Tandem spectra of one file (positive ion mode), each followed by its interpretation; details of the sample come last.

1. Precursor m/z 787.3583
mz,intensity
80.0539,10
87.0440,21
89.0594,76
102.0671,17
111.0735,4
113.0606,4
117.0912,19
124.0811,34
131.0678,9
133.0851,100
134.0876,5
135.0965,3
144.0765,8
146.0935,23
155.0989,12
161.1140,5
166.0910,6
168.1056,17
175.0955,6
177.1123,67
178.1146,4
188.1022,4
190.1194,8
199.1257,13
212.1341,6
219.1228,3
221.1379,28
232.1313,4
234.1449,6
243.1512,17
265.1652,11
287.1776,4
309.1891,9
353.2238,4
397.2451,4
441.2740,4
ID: Low-mass fragments fit 117.0912 C6H13O2+, 89.0594 C4H9O2+, 87.0440 C4H7O2+. Often a marker: 89.0594 (polyethylene glycol unit); isomers are possible. RT = 279 s

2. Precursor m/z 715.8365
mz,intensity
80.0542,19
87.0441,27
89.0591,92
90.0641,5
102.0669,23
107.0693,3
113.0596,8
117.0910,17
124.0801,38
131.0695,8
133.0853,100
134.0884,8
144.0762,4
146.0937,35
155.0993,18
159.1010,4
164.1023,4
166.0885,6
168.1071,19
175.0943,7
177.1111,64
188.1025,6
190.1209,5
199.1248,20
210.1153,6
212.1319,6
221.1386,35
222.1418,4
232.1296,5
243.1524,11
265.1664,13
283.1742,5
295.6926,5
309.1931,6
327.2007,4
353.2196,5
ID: Low-mass fragments fit 117.0910 C6H13O2+, 113.0596 C6H9O2+, 89.0591 C4H9O2+, 87.0441 C4H7O2+. Often a marker: 89.0591 (polyethylene glycol unit); isomers are possible. RT = 282 s

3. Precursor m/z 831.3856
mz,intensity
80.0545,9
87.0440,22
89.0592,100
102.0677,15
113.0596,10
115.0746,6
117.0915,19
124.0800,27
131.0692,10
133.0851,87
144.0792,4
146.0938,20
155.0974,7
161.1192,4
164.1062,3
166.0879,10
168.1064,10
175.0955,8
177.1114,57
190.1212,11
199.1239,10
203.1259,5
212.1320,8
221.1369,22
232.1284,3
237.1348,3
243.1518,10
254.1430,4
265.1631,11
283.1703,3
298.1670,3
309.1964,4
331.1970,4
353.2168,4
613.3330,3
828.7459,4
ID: Low-mass fragments fit 113.0596 C6H9O2+, 89.0592 C4H9O2+, 87.0440 C4H7O2+. Often a marker: 89.0592 (polyethylene glycol unit); isomers are possible. RT = 281 s

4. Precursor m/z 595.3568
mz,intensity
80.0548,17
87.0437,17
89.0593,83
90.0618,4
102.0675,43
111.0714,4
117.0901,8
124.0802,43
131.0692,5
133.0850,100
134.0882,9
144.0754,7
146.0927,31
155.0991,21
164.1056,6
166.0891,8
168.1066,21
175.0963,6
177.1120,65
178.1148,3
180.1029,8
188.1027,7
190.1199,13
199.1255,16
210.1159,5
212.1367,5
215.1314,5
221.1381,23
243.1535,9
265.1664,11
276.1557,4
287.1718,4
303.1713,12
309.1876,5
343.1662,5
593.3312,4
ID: Low-mass fragments fit 144.0754 C5H10N3O2+, 89.0593 C4H9O2+, 87.0437 C4H7O2+. Often a marker: 89.0593 (polyethylene glycol unit); isomers are possible. RT = 284 s

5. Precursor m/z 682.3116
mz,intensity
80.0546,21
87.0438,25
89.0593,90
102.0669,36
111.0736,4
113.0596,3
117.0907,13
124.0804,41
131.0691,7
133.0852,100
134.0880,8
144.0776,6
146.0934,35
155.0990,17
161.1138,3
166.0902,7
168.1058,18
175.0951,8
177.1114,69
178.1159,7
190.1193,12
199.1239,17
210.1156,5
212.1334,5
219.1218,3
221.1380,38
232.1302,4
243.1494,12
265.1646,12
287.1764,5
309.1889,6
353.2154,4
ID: Low-mass fragments fit 117.0907 C6H13O2+, 89.0593 C4H9O2+, 87.0438 C4H7O2+. Often a marker: 89.0593 (polyethylene glycol unit); isomers are possible. RT = 278 s

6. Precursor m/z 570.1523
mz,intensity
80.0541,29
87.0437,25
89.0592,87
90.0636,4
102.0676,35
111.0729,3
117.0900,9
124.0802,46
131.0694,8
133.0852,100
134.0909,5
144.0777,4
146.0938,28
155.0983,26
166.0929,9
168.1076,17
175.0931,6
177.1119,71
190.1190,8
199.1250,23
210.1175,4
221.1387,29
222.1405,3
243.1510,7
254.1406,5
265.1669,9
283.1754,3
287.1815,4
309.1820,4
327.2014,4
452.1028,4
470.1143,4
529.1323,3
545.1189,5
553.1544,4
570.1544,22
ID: Low-mass fragments fit 89.0592 C4H9O2+, 87.0437 C4H7O2+. Often a marker: 89.0592 (polyethylene glycol unit); isomers are possible. RT = 278 s

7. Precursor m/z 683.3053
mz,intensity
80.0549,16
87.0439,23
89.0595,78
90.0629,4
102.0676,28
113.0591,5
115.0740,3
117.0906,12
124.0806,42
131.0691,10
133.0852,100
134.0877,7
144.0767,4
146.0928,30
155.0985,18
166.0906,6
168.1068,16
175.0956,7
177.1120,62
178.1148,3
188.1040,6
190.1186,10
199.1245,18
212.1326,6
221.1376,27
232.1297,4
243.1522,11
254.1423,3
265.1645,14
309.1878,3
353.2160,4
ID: Low-mass fragments fit 89.0595 C4H9O2+, 87.0439 C4H7O2+. Often a marker: 89.0595 (polyethylene glycol unit); isomers are possible. RT = 279 s

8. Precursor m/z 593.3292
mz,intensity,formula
80.0543,38,
87.0442,17,C4H7O2+
89.0594,82,
90.0615,3,
102.0674,34,
111.0715,5,
115.0765,4,
117.0902,8,C6H13O2+
124.0799,38,
131.0686,6,
133.0854,100,
134.0891,4,
144.0760,5,C5H10N3O2+
146.0929,44,
155.0982,22,
166.0909,12,
168.1084,12,
175.0930,6,
177.1104,51,
178.1152,5,
180.1014,34,C10H14NO2+
181.1044,5,
188.1036,7,
190.1186,8,C7H16N3O3+
199.1253,19,
210.1163,6,
221.1383,32,
222.1447,4,
237.1334,4,
243.1519,7,
265.1638,11,
303.1692,29,C17H23N2O3+
304.1758,5,C14H26NO6+
343.1602,5,C14H23N4O6+
415.2541,4,C19H35N4O6+
593.3300,7,C33H45N4O6+ precursor
ID: C33H45N4O6+; most likely C33H44N4O6 as [M+H]+. No structure assigned. A better scan would help confirm this. Confidence 0.81. RT = 286 s.
Possible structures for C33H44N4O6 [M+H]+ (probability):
Urobilinogen, CCC1=C(C)C(Cc2[nH]c(Cc3[nH]c(CC4NC(=O)C(C)=C4CC)c(C)c3CCC(=O)O)c(CCC(=O)O)c2C)NC1=O 34%
something else 66%

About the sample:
Organism or sample type: Homo sapiens
Acquired on: maXis impact HD
Extract: 90% ethanol-water
Method: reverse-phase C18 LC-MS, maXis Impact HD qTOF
Material: stool (fecal swab)
Dataset: American Gut Phase 1 - Metabolomics
Keywords: human, stool, fecal, metabolome
